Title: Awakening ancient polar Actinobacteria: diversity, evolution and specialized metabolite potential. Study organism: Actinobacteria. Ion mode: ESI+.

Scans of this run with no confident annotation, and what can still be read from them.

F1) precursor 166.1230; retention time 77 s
+ [0-10%]: 89.9620, 101.0404, 112.0567, 129.0710, 166.1226 [C10H16NO+ (precursor)]. ++ [10-40%]: 120.0810 [C8H10N+ (loss of C2H6O)], 130.0672. +++ [40-100%]: 121.0649 [C8H9O+ (loss of C2H7N)].
Result: The ion is C10H16NO+. A better scan would help confirm this.

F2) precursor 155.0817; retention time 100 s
+ [0-10%]: 52.9450, 60.0142, 75.1061, 82.0653 [C5H8N+ (loss of C2H3NO2)], 89.9638, 109.1017. ++ [10-40%]: 70.0651 [C4H8N+ (loss of C3H3NO2)], 99.0917 [C5H11N2+ (loss of C2O2)], 155.0815 [C7H11N2O2+ (precursor)]. +++ [40-100%]: 127.0866 [C6H11N2O+ (loss of CO)].
Result: Likely Cyclo-prolylglycine, O=C1NCC(=O)N2CCCC12 or a close isomer (C7H10N2O2, [M+H]+). Likely class: Carboxylic acids and derivatives.
Possible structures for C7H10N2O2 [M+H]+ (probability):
  Cyclo-prolylglycine, O=C1NCC(=O)N2CCCC12 0.87
  other 0.13

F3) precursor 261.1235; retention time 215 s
+ [0-10%]: 67.0782, 89.9605, 98.0348, 105.9635, 107.8686, 125.0723, 137.0789, 143.8600, 150.9382, 156.9172, 166.1575, 184.9330, 207.8014, 210.7655, 246.3090, 256.9427, 257.3223. ++ [10-40%]: 147.0443 [C9H7O2+], 155.0818 [C7H11N2O2+], 197.1281, 249.9709. +++ [40-100%]: 136.0758 [C8H10NO+], 203.0815 [C11H11N2O2+ (loss of C3H6O)], 233.1282 [C13H17N2O2+ (loss of CO)].
Result: Likely cyclo(tyrosyl-prolyl), O=C1NC(Cc2ccc(O)cc2)C(=O)N2CCCC12 or a close isomer (C14H16N2O3, [M+H]+). Likely class: Carboxylic acids and derivatives.
Possible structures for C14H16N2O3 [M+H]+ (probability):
  cyclo(tyrosyl-prolyl), O=C1NC(Cc2ccc(O)cc2)C(=O)N2CCCC12 0.75
  O=C1NC2CCCN(C2=O)C1Cc1ccc(O)cc1 0.04
  other 0.21

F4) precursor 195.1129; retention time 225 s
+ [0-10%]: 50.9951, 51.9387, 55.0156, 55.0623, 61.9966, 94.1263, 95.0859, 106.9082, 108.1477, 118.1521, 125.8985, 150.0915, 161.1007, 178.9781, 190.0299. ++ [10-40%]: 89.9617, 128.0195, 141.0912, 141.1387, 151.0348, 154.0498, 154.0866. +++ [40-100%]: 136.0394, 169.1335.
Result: Mass differences fit C3H9N to 136.0394. Fragments with one fitting formula: 154.0866 C8H12NO2+, 150.0915 C9H12NO+, 141.0912 C8H13O2+, 95.0859 C7H11+.

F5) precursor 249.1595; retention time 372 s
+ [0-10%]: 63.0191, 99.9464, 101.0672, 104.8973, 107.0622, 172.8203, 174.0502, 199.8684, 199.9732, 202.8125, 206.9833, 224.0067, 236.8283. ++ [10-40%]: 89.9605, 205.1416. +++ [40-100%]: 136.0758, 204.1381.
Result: Mass differences fit CH3NO to 204.1381. Fragments with one fitting formula: 136.0758 C8H10NO+.

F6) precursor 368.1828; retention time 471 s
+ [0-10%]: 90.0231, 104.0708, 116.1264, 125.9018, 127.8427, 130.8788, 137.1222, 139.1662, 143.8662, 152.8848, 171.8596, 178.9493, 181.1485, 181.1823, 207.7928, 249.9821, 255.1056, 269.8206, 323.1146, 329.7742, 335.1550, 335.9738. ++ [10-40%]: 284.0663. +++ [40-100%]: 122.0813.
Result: Fragments with one fitting formula: 122.0813 C4H12NO3+, 104.0708 C4H10NO2+.

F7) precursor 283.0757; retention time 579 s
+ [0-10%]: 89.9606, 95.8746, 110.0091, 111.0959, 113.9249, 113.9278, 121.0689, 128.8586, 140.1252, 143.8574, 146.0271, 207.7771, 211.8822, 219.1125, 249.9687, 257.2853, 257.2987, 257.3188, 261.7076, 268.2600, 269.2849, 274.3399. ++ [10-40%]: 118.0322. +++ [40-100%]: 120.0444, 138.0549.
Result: Candidate ion formulas, none certain: C12H15N2O4S+ (49% of fragment height). Top candidate: [M+H]+ of C12H14N2O4S. Under C12H15N2O4S+: main product ions: 219.1125 C12H15N2O2+, 146.0271 C5H8NO2S+, 138.0549 C7H8NO2+, 120.0444 C7H6NO+, 118.0322 C4H8NOS+.

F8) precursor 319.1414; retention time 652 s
+ [0-10%]: 75.9317, 79.1087, 105.9544, 111.1163, 125.9159, 165.9265, 165.9874, 171.1464, 178.0868 [C10H12NO2+], 205.0719 [C9H9N4O2+], 207.7800, 207.7857, 213.9265, 228.7447, 257.0449, 273.3300, 275.9380, 284.0657, 291.1703, 310.0961. ++ [10-40%]: 274.1381. +++ [40-100%]: 273.1346 [C14H17N4O2+ (loss of CH2O2)].
Result: Ion formula probably C15H19N4O4+.

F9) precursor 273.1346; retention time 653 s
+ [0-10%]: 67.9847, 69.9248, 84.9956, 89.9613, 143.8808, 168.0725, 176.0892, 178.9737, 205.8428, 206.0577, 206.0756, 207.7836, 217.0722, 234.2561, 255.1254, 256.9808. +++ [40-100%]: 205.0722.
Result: Mass differences fit C5H8 to 205.0722. Candidate ion formulas, none certain: C14H17N4O2+ (38% of fragment height).

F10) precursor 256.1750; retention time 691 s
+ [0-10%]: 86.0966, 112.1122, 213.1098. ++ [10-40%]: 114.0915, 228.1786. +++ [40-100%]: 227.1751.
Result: Likely formula C13H22N2O3 ([M+H]+, ion C13H23N2O3+). The selected precursor is its M+1 isotope peak.

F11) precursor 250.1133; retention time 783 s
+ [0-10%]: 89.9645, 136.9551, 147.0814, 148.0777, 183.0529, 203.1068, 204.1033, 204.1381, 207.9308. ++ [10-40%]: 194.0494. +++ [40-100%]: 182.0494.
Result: Mass differences fit C4H8 to 194.0494, C5H8 to 182.0494.

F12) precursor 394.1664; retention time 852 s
+ [0-10%]: 103.0953, 112.8544, 135.8759, 143.8687, 158.9976, 179.8493, 188.0018, 232.8677, 249.9895, 284.0653, 305.1374, 312.1376, 329.7239, 332.1271, 335.1469, 346.1410, 357.2140, 359.1459, 362.3541, 389.7538. ++ [10-40%]: 292.1323 [C16H20O5+•], 317.1356, 330.1483 [C22H20NO2+ (loss of CH2O2 + H2O)], 348.1595 [C22H22NO3+ (loss of CH2O2)], 358.1430. +++ [40-100%]: 304.1325, 316.1324 [C18H20O5+•], 334.1431 [C21H20NO3+ (loss of C2H4O2)].
Result: Likely formula C23H23NO5 ([M+H]+, ion C23H24NO5+).

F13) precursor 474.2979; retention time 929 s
+ [0-10%]: 122.8388, 152.1727, 163.0691, 183.0664 [C9H11O4+], 196.1654, 207.7919, 257.2989, 264.3203, 326.8019, 329.8163, 373.4342, 381.9966, 418.6593, 453.5090, 466.2461. ++ [10-40%]: 257.3141, 277.2159 [C18H29O2+], 284.0659, 329.7184, 353.2169, 371.2247, 389.7803, 413.2986, 439.2783, 448.7834. +++ [40-100%]: 162.0663 [C8H8N3O+], 412.2950 [C25H38N3O2+ (loss of CH2O3)], 438.2744 [C26H36N3O3+ (loss of 2 H2O)].
Result: Likely formula C26H39N3O5 ([M+H]+, ion C26H40N3O5+).

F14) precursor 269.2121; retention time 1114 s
+ [0-10%]: 81.0475, 89.9614, 93.0701 [C7H9+], 95.0858 [C7H11+], 107.0858 [C8H11+], 123.1172 [C9H15+], 125.9041, 137.1329 [C10H17+], 149.0963, 151.1484 [C11H19+], 160.9504, 163.1122, 167.1436 [C11H19O+], 206.1984, 207.7840, 209.1537 [C13H21O2+ (loss of C3H8O)], 225.0414, 249.9877, 267.1985. ++ [10-40%]: 135.1174 [C10H15+], 149.1330 [C11H17+], 181.1226 [C11H17O2+ (loss of C5H12O)], 191.1801 [C14H23+ (loss of C2H6O3)], 195.1385 [C12H19O2+ (loss of C4H10O)], 215.1799 [C16H23+ (loss of 3 H2O)], 257.3176. +++ [40-100%]: 205.1955 [C15H25+ (loss of CH2O2 + H2O)], 233.1903 [C16H25O+ (loss of 2 H2O)].
Result: Likely formula C16H28O3 ([M+H]+, ion C16H29O3+).

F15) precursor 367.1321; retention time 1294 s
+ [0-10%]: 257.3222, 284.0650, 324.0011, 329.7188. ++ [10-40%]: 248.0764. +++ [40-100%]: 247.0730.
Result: Candidate ion formulas, none certain: C18H24O6P+ (37% of fragment height).

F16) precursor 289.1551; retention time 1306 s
+ [0-10%]: 72.9694, 72.9718, 77.9741, 89.9360, 97.0763, 102.0719, 107.9643, 109.8683, 125.9077, 135.0457, 138.8991, 143.8741, 156.8961, 161.8516, 171.1113, 177.0280, 187.8314, 218.9115, 219.9783, 232.1602, 256.9622, 257.3173, 281.2776. ++ [10-40%]: 207.7857, 251.1022, 257.2786, 284.0657. +++ [40-100%]: 233.0910 [C8H19NaO4P+ (loss of C4H8)].
Result: Ion formula probably C12H27NaO4P+.
Possible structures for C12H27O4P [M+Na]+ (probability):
  butan-2-yl bis(2-methylpropyl) phosphate, CCC(C)OP(=O)(OCC(C)C)OCC(C)C 0.20
  other 0.80

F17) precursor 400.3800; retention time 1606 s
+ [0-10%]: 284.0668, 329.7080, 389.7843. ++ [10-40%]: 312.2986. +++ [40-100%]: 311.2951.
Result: Candidate ion formulas, none certain: C24H50NO3+ (33% of fragment height).

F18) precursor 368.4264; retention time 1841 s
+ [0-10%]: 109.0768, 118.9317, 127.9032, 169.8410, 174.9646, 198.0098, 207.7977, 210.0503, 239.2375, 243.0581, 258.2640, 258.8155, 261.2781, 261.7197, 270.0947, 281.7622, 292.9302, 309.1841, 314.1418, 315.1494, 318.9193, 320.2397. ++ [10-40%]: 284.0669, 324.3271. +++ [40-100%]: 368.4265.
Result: Ion formula probably C25H54N+. A better scan would help confirm this.

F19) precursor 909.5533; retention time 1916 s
+ [0-10%]: 329.6981, 389.7496, 448.7574, 472.6751, 537.7974, 556.2422, 569.2553, 582.2192, 588.2688, 614.2510, 627.4608, 651.4637, 653.4764, 716.0009, 809.6732, 830.7039, 892.8208. ++ [10-40%]: 284.0670, 511.2493, 538.2305, 555.2379 [C33H32N4NaO3+], 581.2166 [C34H30N4NaO4+], 613.2415 [C35H34N4NaO5+], 632.2577, 646.2087. +++ [40-100%]: 537.2275, 587.2642, 631.2539.
Result: Ion formula probably C55H74N4NaO6+.
